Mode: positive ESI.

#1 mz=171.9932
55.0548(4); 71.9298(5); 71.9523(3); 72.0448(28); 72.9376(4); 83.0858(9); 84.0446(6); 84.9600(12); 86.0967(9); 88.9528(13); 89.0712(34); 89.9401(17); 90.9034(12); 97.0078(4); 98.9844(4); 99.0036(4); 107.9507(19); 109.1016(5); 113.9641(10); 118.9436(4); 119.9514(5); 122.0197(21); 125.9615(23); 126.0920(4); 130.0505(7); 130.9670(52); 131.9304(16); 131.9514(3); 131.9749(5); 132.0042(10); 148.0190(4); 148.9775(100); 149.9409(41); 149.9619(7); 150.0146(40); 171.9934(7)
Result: Reads as inorganic or metal-containing ion. Observed at 7 s.

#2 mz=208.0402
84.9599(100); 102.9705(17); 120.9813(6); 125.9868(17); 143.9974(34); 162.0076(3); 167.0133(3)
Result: Reads as calcium adduct ion (CaC7H10N3O2+). Observed at 7 s.

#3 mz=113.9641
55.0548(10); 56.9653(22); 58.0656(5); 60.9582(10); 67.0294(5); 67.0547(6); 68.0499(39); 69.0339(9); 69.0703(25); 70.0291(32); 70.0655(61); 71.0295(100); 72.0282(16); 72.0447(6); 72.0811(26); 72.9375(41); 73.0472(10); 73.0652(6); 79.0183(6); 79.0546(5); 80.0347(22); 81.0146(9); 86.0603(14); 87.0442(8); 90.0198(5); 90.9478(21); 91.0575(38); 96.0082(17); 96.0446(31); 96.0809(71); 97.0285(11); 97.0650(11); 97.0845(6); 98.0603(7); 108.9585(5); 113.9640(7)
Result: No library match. No confident formula. Observed at 10 s.

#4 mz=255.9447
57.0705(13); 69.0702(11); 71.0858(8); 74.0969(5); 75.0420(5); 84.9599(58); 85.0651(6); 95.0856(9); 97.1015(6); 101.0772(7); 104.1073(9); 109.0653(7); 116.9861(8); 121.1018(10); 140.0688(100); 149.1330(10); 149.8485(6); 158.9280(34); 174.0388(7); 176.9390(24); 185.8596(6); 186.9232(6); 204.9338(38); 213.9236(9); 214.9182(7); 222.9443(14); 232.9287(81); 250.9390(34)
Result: Reads as inorganic or metal-containing ion. Observed at 12 s.

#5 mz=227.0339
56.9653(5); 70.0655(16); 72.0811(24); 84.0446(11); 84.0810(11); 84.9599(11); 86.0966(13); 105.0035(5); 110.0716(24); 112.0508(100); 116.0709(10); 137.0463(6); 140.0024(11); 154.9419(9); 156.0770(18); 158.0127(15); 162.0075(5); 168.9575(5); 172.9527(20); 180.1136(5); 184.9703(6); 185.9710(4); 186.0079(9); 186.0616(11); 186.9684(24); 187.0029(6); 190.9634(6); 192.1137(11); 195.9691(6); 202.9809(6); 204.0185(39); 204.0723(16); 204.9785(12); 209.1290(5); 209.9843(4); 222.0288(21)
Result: Reads as metal adduct ion. Observed at 20 s.

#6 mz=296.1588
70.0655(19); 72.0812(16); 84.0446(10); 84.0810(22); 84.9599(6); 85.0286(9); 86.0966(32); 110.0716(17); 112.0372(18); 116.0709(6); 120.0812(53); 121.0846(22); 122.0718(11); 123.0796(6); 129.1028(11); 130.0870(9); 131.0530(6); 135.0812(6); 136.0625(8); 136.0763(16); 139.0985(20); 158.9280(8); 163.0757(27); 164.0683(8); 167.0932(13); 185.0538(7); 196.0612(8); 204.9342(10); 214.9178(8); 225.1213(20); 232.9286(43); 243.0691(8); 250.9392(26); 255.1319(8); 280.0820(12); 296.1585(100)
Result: Tentative composition C12H23N3NaO4+. This ion alone may not settle the call. Observed at 40 s.
Peak assignments: m/z 70.0655 C4H8N+; m/z 72.0812 C4H10N+; m/z 84.0446 C4H6NO+; m/z 84.0810 C5H10N+; m/z 85.0286 C4H5O2+; m/z 86.0966 C5H12N+; m/z 110.0716 C5H8N3+; m/z 112.0372 C3H7NNaO2+; m/z 116.0709 C5H10NO2+; m/z 120.0812 C8H10N+; m/z 122.0718 C6H8N3+; m/z 123.0796 C6H9N3+•; m/z 129.1028 C6H13N2O+; m/z 130.0870 C6H12NO2+; m/z 135.0812 C9H11O+; m/z 136.0763 C8H10NO+; m/z 163.0757 C10H11O2+; m/z 164.0683 C7H11NNaO2+; m/z 185.0538 C5H10N2NaO4+; m/z 225.1213 C9H18N2NaO3+; m/z 255.1319 C10H20N2NaO4+; m/z 296.1585 C12H23N3NaO4+ precursor

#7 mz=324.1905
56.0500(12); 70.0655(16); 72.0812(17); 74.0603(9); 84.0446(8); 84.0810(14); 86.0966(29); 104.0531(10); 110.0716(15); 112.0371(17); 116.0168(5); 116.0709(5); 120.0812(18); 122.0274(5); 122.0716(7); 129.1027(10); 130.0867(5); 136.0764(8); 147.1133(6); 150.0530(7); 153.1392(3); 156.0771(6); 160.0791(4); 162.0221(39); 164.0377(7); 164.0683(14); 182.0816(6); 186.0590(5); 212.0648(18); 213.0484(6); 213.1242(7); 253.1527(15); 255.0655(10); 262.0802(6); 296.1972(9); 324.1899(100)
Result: Ion C14H27N3NaO4+, likely [M+Na]+ of C14H27N3O4; structure open. This ion alone may not settle the call. Observed at 47 s.
Peak assignments: m/z 56.0500 C3H6N+; m/z 70.0655 C4H8N+; m/z 72.0812 C4H10N+; m/z 74.0603 C3H8NO+; m/z 84.0446 C4H6NO+; m/z 84.0810 C5H10N+; m/z 86.0966 C5H12N+; m/z 110.0716 C5H8N3+; m/z 112.0371 C3H7NNaO2+; m/z 116.0709 C5H10NO2+; m/z 120.0812 C8H10N+; m/z 122.0716 C6H8N3+; m/z 129.1027 C6H13N2O+; m/z 130.0867 C6H12NO2+; m/z 136.0764 C8H10NO+; m/z 147.1133 C6H15N2O2+; m/z 150.0530 C6H9NNaO2+; m/z 153.1392 C9H17N2+; m/z 156.0771 C6H10N3O2+; m/z 164.0683 C7H11NNaO2+; m/z 182.0816 C9H12NO3+; m/z 212.0648 C6H11N3NaO4+; m/z 213.1242 C10H17N2O3+; m/z 253.1527 C11H22N2NaO3+; m/z 324.1899 C14H27N3NaO4+ precursor

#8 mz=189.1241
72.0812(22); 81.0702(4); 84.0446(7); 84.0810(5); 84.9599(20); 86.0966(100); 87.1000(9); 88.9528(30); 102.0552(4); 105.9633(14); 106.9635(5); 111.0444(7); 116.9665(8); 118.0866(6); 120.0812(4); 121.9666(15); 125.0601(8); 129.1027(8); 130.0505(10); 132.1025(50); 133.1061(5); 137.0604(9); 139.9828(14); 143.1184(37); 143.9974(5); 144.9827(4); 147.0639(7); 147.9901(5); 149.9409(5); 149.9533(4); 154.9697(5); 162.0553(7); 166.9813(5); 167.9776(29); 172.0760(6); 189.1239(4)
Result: Ion C8H17N2O3+, likely [M+H]+ of C8H16N2O3; structure open. Likely class: Carboxylic acids and derivatives. Observed at 59 s.
Chance of each structure for C8H16N2O3 [M+H]+: Gly-Ile, CCC(C)C(NC(=O)CN)C(=O)O (10%); Gly-Leu, CC(C)CC(NC(=O)CN)C(=O)O (10%); something else (80%)
Peak assignments: m/z 72.0812 C4H10N+; m/z 81.0702 C6H9+; m/z 84.0446 C4H6NO+; m/z 84.0810 C5H10N+; m/z 86.0966 C5H12N+; m/z 102.0552 C4H8NO2+; m/z 111.0444 C6H7O2+; m/z 118.0866 C5H12NO2+; m/z 125.0601 C7H9O2+; m/z 129.1027 C6H13N2O+; m/z 130.0505 C5H8NO3+; m/z 132.1025 C6H14NO2+; m/z 143.1184 C7H15N2O+; m/z 189.1239 C8H17N2O3+ precursor

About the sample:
Species: Mus musculus
Instrument: Q Exactive
Preparation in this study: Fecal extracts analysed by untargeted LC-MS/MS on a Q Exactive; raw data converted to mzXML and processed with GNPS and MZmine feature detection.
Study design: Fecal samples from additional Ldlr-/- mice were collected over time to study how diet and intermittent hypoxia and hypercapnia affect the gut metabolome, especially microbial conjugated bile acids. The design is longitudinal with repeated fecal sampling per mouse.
Material: feces
Project: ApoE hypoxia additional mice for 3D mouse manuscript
Tags: bile acids, murine
Accession: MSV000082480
